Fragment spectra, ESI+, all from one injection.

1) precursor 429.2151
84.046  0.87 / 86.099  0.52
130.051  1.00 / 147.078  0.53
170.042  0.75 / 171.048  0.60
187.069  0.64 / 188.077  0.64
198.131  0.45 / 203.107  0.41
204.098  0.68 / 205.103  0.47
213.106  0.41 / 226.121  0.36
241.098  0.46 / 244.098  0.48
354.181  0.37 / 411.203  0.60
Best ion formula, uncertain: C18H30N5O7+. The selected precursor is its M+1 isotope peak. Eluted at 3.8 min.

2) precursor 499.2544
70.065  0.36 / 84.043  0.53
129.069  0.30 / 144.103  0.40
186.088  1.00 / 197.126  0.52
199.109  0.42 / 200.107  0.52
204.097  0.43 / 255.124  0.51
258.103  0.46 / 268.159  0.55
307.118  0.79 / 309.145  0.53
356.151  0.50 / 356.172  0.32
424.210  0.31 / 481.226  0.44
Fragments with one fitting formula: 144.103 C7H14NO2+, 70.065 C4H8N+. Eluted at 3.8 min.

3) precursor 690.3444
70.067  0.10 / 204.095  0.03
263.137  1.00 / 286.175  0.07
428.217  0.06 "C23H30N3O5+"
Best ion formula, uncertain: C32H48N7O10+. Eluted at 3.8 min.

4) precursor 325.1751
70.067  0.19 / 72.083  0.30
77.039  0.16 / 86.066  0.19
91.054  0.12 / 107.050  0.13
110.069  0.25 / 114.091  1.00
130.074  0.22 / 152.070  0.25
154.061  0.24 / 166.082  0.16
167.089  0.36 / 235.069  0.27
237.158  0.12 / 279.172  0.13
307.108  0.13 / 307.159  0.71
Fragments with one fitting formula: 107.050 C7H7O+, 91.054 C7H7+, 77.039 C6H5+. Eluted at 3.8 min.

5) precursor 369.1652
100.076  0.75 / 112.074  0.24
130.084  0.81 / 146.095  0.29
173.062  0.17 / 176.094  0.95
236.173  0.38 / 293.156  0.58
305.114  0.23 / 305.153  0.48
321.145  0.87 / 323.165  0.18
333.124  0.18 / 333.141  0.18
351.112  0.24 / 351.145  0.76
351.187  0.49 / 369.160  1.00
Not annotated. Eluted at 3.8 min.

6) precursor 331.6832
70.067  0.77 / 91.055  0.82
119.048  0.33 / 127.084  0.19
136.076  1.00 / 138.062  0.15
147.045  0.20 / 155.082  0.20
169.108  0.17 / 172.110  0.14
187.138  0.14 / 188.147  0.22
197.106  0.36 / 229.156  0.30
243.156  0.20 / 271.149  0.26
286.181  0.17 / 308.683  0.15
Fragments with one fitting formula: 91.055 C7H7+. Eluted at 3.8 min.

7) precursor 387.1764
70.066  0.25 / 86.098  0.43
97.028  0.30 "C5H5O2+" / 132.103  0.32 "C6H14NO2+"
143.117  0.33 "C7H15N2O+" / 162.054  0.28
164.070  0.36 "C9H10NO2+" / 171.111  0.19
192.065  1.00 "C10H10NO3+" / 197.130  0.98 "C10H17N2O2+"
217.117  0.38 "C9H17N2O4+" / 220.064  0.21
225.123  0.19 "C11H17N2O3+" / 229.157  0.23 "C16H21O+"
243.134  0.99 "C11H19N2O4+" / 321.138  0.32
351.156  0.53 "C17H23N2O6+ (2 H2O lost)" / 387.179  0.22 "precursor"
Best ion formula, uncertain: C17H27N2O8+. Eluted at 3.8 min.

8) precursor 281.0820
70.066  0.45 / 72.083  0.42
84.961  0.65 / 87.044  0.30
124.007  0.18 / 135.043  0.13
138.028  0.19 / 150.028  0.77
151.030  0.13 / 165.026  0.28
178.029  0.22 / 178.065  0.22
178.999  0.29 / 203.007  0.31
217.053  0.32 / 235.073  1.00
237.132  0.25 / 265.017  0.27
Fragments with one fitting formula: 87.044 C4H7O2+, 70.066 C4H8N+. Eluted at 3.8 min.

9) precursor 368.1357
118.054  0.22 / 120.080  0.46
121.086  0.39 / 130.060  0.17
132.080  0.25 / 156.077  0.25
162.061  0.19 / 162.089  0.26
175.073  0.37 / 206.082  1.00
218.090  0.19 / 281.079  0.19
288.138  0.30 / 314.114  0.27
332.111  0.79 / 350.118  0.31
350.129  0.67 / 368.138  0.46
Losses from the precursor: C6H10O5 to 206.082. Fragments with one fitting formula: 121.086 C5H13O3+, 120.080 C8H10N+. Eluted at 3.9 min.

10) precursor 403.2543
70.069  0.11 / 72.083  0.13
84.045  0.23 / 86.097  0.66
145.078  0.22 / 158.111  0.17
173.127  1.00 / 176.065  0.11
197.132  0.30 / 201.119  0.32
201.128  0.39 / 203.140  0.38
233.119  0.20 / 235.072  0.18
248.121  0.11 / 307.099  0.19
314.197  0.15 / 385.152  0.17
Best ion formula, uncertain: C18H35N4O6+. Eluted at 3.9 min.

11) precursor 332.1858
70.066  0.47 "C4H8N+" / 91.058  0.69
92.056  0.15 / 107.048  0.21 "C7H7O+"
112.087  0.12 / 115.085  0.10
119.049  0.37 "C8H7O+" / 136.077  1.00 "C8H10NO+"
137.073  0.21 / 154.066  0.14 "C11H8N+"
155.084  0.12 / 197.104  0.22 "C10H15NO3+•"
197.132  0.24 "C15H17+" / 243.145  0.10
271.156  0.37 "C17H21NO2+•" / 288.131  0.14
308.687  0.13 / 314.108  0.20
Best ion formula, uncertain: C19H26NO4+. Eluted at 3.9 min.

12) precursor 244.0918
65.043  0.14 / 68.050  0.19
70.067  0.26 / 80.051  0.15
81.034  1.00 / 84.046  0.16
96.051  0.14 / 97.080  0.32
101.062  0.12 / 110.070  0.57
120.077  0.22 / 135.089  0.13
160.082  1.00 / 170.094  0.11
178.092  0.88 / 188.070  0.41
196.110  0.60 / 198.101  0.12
Fragments with one fitting formula: 68.050 C4H6N+. Eluted at 3.9 min.

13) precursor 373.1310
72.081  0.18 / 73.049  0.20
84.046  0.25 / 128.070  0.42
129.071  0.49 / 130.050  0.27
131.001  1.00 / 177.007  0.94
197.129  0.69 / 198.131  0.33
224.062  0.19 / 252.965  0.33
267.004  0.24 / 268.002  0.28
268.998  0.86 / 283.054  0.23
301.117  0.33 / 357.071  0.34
Fragments with one fitting formula: 130.050 C5H8NO3+, 129.071 C10H9+, 72.081 C4H10N+. Eluted at 3.9 min.

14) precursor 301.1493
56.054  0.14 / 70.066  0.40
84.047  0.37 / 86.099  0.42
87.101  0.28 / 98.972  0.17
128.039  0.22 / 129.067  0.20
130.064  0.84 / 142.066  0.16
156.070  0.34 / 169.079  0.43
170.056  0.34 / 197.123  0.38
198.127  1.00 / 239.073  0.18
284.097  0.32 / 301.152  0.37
Fragments with one fitting formula: 142.066 C10H8N+, 70.066 C4H8N+. Eluted at 3.9 min.

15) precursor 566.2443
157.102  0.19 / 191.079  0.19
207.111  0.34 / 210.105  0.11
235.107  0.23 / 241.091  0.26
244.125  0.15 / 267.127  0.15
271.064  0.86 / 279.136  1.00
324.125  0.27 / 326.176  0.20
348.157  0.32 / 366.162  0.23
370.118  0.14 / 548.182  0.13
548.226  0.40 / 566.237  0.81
Fragments with one fitting formula: 157.102 C12H13+. Eluted at 3.9 min.

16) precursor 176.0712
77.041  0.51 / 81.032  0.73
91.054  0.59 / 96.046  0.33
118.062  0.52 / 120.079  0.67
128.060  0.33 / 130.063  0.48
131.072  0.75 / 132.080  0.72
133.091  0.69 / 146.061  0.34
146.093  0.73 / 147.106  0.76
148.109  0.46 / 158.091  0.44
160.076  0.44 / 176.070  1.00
Likely formula C10H9NO2 ([M+H]+, ion C10H10NO2+). Eluted at 3.9 min.

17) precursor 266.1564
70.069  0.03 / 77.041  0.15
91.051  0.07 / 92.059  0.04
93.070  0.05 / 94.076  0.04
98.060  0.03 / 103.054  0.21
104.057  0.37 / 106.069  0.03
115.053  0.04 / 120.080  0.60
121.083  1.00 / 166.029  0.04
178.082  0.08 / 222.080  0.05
Best ion formula, uncertain: C14H21N2O3+. The selected precursor is its M+1 isotope peak. Eluted at 3.9 min.

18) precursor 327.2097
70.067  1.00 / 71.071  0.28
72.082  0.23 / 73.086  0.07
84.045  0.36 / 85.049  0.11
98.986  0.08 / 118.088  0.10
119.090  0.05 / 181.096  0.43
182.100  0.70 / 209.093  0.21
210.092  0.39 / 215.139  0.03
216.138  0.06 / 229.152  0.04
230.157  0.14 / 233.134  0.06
Best ion formula, uncertain: C16H28N3O4+. The selected precursor is its M+1 isotope peak. Eluted at 3.9 min.

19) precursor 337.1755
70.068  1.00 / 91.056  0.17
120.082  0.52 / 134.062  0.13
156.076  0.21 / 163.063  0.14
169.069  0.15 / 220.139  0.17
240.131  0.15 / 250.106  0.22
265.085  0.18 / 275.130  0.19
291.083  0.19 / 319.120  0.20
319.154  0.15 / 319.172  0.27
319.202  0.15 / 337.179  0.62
Fragments with one fitting formula: 120.082 C8H10N+. Eluted at 3.9 min.

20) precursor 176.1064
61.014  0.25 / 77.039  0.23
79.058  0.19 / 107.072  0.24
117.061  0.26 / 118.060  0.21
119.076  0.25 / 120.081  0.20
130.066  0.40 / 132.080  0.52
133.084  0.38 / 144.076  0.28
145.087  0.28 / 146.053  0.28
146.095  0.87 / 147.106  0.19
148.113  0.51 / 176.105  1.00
Losses from the precursor: CO to 148.113, CH2O to 146.095. Tentative formulas, best first: C11H14NO+ (45% of fragment height). Top candidate: [M+H]+ of C11H13NO. If C11H14NO+: peaks explained: 148.113 C10H14N+, 146.095 C10H12N+, 132.080 C9H10N+, 130.066 C9H8N+, 120.081 C8H10N+, 77.039 C6H5+. Eluted at 3.9 min.

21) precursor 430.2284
70.068  0.22 / 86.099  0.05
110.019  0.04 / 157.058  0.03
163.037  0.04 / 167.047  0.06
174.088  0.04 "C6H12N3O3+" / 183.153  0.05
185.055  0.08 / 191.076  0.04
227.147  0.05 / 229.154  1.00 "C11H21N2O3+"
267.140  0.06 / 269.163  0.04
299.134  0.09 "C12H19N4O5+" / 309.125  0.04
309.150  0.13 / 413.192  0.05
Best ion formula, uncertain: C18H32N5O7+. Eluted at 3.9 min.

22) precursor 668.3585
72.082  0.04 / 118.087  0.13 "C5H12NO2+"
181.096  0.21 / 200.136  0.05
209.090  0.32 / 228.132  0.04
326.169  1.00 / 651.323  0.20
651.352  0.09
Best ion formula, uncertain: C30H50N7O10+. This ion alone may not settle the call. Eluted at 4.0 min.

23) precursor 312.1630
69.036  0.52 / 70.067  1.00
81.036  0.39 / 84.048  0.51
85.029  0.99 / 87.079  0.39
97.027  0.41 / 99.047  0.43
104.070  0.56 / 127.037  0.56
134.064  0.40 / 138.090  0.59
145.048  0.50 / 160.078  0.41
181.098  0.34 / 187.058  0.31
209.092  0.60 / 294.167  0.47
Best ion formula, uncertain: C12H26NO8+. A better scan would help confirm this. Much of the strong signal is not assigned to this ion. Eluted at 4.0 min.

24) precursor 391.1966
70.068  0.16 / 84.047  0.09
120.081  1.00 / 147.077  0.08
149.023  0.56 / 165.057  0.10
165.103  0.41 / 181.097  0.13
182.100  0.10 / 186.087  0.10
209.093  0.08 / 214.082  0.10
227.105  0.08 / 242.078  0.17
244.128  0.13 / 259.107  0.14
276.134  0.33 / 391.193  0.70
Fragments with one fitting formula: 120.081 C8H10N+. Tentative formulas, best first: C19H27N4O5+ (88% of fragment height). Eluted at 4.0 min.

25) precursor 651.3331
70.067  0.10 / 72.083  0.09
118.086  0.27 "C5H12NO2+" / 181.096  0.50 "C9H13N2O2+"
209.091  0.72 "C10H13N2O3+" / 215.139  0.08 "C10H19N2O3+"
229.154  0.09 "C11H21N2O3+" / 280.169  0.05 "C19H22NO+"
308.155  0.09 "C10H22N5O6+" / 326.171  1.00 "C15H24N3O5+"
326.212  0.13 "C21H28NO2+" / 651.337  0.09 "precursor"
Best ion formula, uncertain: C30H47N6O10+. This ion alone may not settle the call. Eluted at 4.0 min.

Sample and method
Source given for the study: vinegar
Acquired on: Agilent 5977B,  TripleTOF5600
This injection: material: commercial vinegar
Dataset: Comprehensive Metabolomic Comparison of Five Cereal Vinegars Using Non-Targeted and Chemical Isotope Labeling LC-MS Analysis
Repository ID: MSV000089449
